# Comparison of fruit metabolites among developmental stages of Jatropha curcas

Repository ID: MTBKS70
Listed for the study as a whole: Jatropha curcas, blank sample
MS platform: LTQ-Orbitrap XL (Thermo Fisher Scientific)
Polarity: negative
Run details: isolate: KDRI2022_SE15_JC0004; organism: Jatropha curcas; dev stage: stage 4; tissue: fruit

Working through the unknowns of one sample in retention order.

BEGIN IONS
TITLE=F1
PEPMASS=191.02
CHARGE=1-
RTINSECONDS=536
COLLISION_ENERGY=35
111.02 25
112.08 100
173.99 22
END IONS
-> Best ion formula, uncertain: C6H7O7-. A better scan would help confirm this.

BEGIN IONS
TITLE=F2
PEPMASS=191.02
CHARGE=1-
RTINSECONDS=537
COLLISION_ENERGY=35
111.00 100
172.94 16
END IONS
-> Best ion formula, uncertain: C6H7O7-. A better scan would help confirm this.

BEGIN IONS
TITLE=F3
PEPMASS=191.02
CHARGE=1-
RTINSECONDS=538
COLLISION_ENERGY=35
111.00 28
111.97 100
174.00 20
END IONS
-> Best ion formula, uncertain: C6H7O7-. A better scan would help confirm this.
Ranked candidates for C6H8O7 [M-H]-: Citric acid, O=C(O)CC(O)(CC(=O)O)C(=O)O 26%; Glucaro-1,4-lactone, O=C1OC(C(O)C(=O)O)C(O)C1O 7%; Isocitric acid, O=C(O)CC(C(=O)O)C(O)C(=O)O 3%; none of these 64%

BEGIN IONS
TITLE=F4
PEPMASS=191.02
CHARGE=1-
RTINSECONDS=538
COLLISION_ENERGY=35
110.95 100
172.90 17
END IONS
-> Best ion formula, uncertain: C6H7O7-. A better scan would help confirm this.

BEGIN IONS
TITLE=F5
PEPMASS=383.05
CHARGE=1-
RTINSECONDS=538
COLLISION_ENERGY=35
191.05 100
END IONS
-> The ion is C12H15O14-. Another ion of the same compound would help confirm this.

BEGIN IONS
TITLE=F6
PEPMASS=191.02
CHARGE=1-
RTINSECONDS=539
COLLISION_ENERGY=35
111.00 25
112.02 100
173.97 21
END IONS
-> Best ion formula, uncertain: C6H7O7-. A better scan would help confirm this.

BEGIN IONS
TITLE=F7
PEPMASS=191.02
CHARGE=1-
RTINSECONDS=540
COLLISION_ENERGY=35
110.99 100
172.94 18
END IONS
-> Best ion formula, uncertain: C6H7O7-. A better scan would help confirm this.

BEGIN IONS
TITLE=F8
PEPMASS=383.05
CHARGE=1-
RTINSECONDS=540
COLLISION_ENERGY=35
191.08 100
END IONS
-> The ion is C12H15O14-. Another ion of the same compound would help confirm this.

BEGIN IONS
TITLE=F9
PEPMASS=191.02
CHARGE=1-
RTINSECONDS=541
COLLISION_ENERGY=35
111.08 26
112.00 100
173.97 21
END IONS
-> Best ion formula, uncertain: C6H7O7-. A better scan would help confirm this.

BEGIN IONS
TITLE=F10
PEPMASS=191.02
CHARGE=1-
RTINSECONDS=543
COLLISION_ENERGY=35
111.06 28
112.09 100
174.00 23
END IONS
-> Best ion formula, uncertain: C6H7O7-. A better scan would help confirm this.

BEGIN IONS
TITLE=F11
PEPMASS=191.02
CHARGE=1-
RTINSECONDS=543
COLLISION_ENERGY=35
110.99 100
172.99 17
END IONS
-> Best ion formula, uncertain: C6H7O7-. A better scan would help confirm this.
Ranked candidates for C6H8O7 [M-H]-: Citric acid, O=C(O)CC(O)(CC(=O)O)C(=O)O 26%; Glucaro-1,4-lactone, O=C1OC(C(O)C(=O)O)C(O)C1O 4%; none of these 70%

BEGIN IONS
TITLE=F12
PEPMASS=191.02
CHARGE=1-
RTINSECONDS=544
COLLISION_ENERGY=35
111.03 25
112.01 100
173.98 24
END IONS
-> Best ion formula, uncertain: C6H7O7-. A better scan would help confirm this.

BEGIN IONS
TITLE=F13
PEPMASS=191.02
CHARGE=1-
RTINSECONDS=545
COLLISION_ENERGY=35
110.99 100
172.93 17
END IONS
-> Best ion formula, uncertain: C6H7O7-. A better scan would help confirm this.

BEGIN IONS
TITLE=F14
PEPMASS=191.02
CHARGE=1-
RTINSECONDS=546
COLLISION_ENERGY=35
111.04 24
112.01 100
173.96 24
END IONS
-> Best ion formula, uncertain: C6H7O7-. A better scan would help confirm this.

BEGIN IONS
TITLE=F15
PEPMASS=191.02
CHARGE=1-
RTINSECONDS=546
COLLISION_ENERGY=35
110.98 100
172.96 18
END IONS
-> Best ion formula, uncertain: C6H7O7-. A better scan would help confirm this.
